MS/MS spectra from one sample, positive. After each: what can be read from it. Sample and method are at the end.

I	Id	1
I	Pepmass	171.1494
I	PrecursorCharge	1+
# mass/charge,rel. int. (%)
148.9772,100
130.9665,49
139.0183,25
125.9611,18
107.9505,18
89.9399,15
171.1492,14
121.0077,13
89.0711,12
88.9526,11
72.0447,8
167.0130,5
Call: Best ion formula, uncertain: C9H19N2O+. A better scan would help confirm this. Some main peaks are unassigned, so the spectrum may be mixed. Observed at 2.0 min.

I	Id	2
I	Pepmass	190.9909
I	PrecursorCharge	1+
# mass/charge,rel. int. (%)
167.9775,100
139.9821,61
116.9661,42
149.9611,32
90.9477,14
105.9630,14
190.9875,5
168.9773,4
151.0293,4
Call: Likely inorganic or metal-containing ion. Observed at 2.1 min.

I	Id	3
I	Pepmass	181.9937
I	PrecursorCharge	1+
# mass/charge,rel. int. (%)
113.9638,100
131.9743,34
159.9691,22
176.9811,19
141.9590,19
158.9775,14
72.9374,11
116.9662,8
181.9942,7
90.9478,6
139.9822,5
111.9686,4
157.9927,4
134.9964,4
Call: Likely inorganic or metal-containing ion. Observed at 1.7 min.

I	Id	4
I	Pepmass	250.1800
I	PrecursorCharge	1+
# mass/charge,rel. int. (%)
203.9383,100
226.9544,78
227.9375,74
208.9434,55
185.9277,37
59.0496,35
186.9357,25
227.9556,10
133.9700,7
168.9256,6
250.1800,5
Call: Likely inorganic or metal-containing ion. Observed at 1.8 min.

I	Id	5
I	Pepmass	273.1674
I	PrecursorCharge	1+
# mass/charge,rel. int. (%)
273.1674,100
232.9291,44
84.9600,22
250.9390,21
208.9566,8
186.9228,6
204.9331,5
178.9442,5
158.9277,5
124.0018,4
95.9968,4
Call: Likely inorganic or metal-containing ion. Observed at 1.8 min.

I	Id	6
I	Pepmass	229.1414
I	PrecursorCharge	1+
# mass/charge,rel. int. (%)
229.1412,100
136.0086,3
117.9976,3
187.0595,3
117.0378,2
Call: Best ion formula, uncertain: C10H22NaO4+. This ion alone may not settle the call. Observed at 1.9 min.

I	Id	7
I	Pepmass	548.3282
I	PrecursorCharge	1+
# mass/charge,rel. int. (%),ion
73.0286,100,C3H5O2+
89.0596,63,C4H9O2+
133.0859,34,C6H13O3+
331.0284,10,
87.0441,9,C4H7O2+
67.0564,6,
Call: Ion C23H50NO13+, likely [M+NH4]+ of C23H46O13; structure open. Likely class: Carboxylic acids and derivatives. Observed at 2.2 min.
Chance of each structure for C23H46O13 [M+NH4]+: O=COCCOCCOCCOCCOCCOCCOCCOCCOCCOCCOCCO (in silico): 20% | something else: 80%

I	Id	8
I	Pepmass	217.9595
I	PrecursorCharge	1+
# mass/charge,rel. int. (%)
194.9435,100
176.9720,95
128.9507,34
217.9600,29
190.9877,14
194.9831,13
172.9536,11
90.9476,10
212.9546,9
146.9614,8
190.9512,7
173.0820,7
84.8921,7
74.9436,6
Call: Likely inorganic or metal-containing ion. Observed at 2.0 min.

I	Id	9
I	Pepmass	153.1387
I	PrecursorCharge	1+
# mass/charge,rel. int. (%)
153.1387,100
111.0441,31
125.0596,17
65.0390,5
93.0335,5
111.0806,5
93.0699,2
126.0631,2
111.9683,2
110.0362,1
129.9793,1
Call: Best ion formula, uncertain: C9H17N2+. This ion alone may not settle the call. Observed at 2.0 min.

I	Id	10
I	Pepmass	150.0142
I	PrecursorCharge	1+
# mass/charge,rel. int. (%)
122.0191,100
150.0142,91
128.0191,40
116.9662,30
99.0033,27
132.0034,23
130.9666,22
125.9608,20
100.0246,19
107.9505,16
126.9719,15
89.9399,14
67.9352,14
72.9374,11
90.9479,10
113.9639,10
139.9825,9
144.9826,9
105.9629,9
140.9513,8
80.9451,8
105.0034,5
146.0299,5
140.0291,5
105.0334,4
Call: Losses from the precursor: H2O to 132.0034, CO to 122.0191. No formula scored well. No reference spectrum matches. Observed at 2.1 min.

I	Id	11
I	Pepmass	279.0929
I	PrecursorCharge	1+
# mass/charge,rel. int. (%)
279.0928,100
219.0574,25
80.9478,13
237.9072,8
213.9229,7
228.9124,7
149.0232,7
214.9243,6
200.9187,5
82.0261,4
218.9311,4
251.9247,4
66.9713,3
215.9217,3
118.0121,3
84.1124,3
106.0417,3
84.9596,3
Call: Best ion formula, uncertain: C18H16OP+. A better scan would help confirm this. Observed at 2.0 min.

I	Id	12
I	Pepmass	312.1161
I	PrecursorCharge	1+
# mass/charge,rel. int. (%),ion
312.1157,100,C17H18N3OS+ precursor
264.1492,84,C17H18N3+ (OS lost)
221.1074,62,C15H13N2+ (C2H5NOS lost)
195.0923,13,C13H11N2+ (C4H7NOS lost)
265.1524,11,
70.0653,11,C4H8N+
222.1112,4,
Call: [M+H]+ of C17H17N3OS, probably 6-piperazin-1-ylbenzo[b][1,4]benzothiazepine 11-oxide, O=S1c2ccccc2N=C(N2CCNCC2)c2ccccc21. Likely class: Benzothiazepines. Observed at 2.0 min.
Chance of each structure for C17H17N3OS [M+H]+: 6-piperazin-1-ylbenzo[b][1,4]benzothiazepine 11-oxide, O=S1c2ccccc2N=C(N2CCNCC2)c2ccccc21: 76% | something else: 24%

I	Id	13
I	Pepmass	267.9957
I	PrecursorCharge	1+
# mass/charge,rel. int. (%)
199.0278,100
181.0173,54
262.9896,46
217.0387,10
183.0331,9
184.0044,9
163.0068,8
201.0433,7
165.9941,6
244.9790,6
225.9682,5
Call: Likely metal adduct ion. Observed at 1.6 min.

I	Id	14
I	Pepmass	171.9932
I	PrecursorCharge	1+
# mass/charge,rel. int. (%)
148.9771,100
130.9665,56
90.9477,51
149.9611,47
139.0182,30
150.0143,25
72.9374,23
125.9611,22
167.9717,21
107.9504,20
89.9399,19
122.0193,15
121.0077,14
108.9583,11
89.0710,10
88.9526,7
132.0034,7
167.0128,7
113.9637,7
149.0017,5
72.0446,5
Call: Likely inorganic or metal-containing ion. Observed at 2.2 min.

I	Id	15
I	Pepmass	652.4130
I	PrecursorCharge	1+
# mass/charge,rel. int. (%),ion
89.0599,100,C4H9O2+ (piece *CCOCCO)
133.0859,53,C6H13O3+ (piece *CCOCCOCCO)
177.1122,19,C8H17O4+ (piece *CCOCCOCCOCCO)
87.0442,13,C4H7O2+
Call: [M+NH4]+ of C28H58O15, probably HO-PEG14-OH, OCCOCCOCCOCCOCCOCCOCCOCCOCCOCCOCCOCCOCCOCCO. Likely class: Organooxygen compounds. Observed at 1.9 min.
Chance of each structure for C28H58O15 [M+NH4]+: HO-PEG14-OH, OCCOCCOCCOCCOCCOCCOCCOCCOCCOCCOCCOCCOCCOCCO: 86% | something else: 14%

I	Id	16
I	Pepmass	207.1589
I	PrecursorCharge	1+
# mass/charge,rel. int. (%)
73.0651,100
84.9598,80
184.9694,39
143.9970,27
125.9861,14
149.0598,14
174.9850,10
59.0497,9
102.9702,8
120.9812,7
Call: Best ion formula, uncertain: C10H23O4+. Some main peaks are unassigned, so the spectrum may be mixed. Observed at 1.9 min.

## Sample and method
MS platform: Q-Exactive plus
This injection: material: NIST standard mixture; run type: standard; method: MS1 resolution 17K, TOP8; dose: 0.25 relative concentration
Dataset: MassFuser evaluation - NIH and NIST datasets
